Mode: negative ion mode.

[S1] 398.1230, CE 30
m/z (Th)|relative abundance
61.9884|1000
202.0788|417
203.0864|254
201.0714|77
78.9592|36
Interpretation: Ranked ion formulas (unconfirmed): C14H25NO10P- 0.13; C21H20NO7- 0.12. It comes off at 489 s.

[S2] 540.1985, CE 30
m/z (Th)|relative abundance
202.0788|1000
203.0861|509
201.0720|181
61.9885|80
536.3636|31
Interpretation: Ranked ion formulas (unconfirmed): C27H30N3O9- 0.48. It comes off at 487 s.

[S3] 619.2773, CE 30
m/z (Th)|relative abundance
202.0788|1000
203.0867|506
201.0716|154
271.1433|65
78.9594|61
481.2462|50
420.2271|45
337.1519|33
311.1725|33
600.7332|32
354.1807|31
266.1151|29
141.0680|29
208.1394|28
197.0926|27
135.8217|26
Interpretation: No annotation. It comes off at 486 s.

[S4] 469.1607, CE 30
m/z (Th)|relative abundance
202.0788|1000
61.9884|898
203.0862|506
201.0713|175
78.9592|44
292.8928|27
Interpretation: Ranked ion formulas (unconfirmed): C24H25N2O8- 0.69. It comes off at 489 s.

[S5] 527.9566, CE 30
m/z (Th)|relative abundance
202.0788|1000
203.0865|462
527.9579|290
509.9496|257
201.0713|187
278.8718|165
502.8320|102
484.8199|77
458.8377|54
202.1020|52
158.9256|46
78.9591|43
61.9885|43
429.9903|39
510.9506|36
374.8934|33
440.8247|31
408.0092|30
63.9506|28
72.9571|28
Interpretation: Likely inorganic or metal-containing ion. Confidence 0.80. It comes off at 486 s.

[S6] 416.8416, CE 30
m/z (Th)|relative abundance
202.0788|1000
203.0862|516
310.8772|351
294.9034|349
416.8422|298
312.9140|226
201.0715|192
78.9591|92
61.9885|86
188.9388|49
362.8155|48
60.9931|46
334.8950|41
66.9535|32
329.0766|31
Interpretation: Likely inorganic or metal-containing ion. Confidence 0.80. It comes off at 487 s.

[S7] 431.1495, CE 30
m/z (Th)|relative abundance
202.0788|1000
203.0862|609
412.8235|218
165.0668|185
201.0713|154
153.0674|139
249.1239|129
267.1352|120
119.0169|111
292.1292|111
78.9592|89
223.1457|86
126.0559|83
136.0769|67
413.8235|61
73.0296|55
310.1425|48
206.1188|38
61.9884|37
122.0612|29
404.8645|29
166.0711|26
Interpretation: Ranked ion formulas (unconfirmed): C18H27N2O8S- 0.24. It comes off at 489 s.

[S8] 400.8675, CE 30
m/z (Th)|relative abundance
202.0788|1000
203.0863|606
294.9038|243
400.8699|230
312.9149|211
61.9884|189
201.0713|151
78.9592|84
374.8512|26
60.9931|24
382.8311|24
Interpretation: Likely inorganic or metal-containing ion. A better scan would help confirm this. Confidence 0.78. It comes off at 488 s.

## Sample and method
Acquired on: Thermo Orbitrap Exploris 120
Preparation in this study: Cells scraped in cold 80% methanol, sonicated, dried under nitrogen, reconstituted; HILIC (BEH Amide) negative-mode Orbitrap Exploris 120, m/z 70-1050, MS2 HCD; pooled QC injected every 10 runs.
Run type: pooled QC
Sample: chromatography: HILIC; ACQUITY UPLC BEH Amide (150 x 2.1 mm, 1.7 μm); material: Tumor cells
Project: Comparative Untargeted Metabolomics of TIGAR-Knockout and Control HT29 CL.16E Cells
